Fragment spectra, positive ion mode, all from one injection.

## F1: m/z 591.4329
large, > 10 %: 411.3622 [C29H47O+],412.3646,429.3721 [C29H49O2+],591.4250 [precursor]
small, ≤ 10 %: 95.0864,107.0479,107.0849,117.0696,145.1020,149.1319,197.1319,211.1530,413.3694,430.3724
Interpretation: [M+H]+ of C35H58O7; a weak lead is CCC(CCC(C)C1CCC2C3C(=O)C=C4CC(OC5OC(CO)C(O)C(O)C5O)CCC4(C)C3CCC12C)C(C)C or something close to it. Likely class: Steroids and steroid derivatives. Estimated probability 0.58. tR 7.2 min.
Possible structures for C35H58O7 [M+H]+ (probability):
- CCC(CCC(C)C1CCC2C3C(=O)C=C4CC(OC5OC(CO)C(O)C(O)C5O)CCC4(C)C3CCC12C)C(C)C (58%)
- other (42%)

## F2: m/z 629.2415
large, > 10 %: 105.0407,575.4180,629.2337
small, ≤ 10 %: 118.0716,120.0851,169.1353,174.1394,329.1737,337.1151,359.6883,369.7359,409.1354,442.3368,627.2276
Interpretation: Ion formula probably C34H38NaO10+. Another ion of the same compound would help confirm this. tR 6.9 min.

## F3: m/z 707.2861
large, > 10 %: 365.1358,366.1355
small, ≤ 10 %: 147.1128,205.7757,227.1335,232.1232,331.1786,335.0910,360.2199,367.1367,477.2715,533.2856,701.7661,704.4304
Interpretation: Ion formula probably C40H44NaO10+. Another ion of the same compound would help confirm this. Estimated probability 0.55. tR 7.0 min.

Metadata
Source: Homo sapiens
Instrument: maXis
Study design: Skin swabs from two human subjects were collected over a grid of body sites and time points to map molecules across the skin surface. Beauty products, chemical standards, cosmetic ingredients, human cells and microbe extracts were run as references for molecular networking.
Material: skin swab
Title: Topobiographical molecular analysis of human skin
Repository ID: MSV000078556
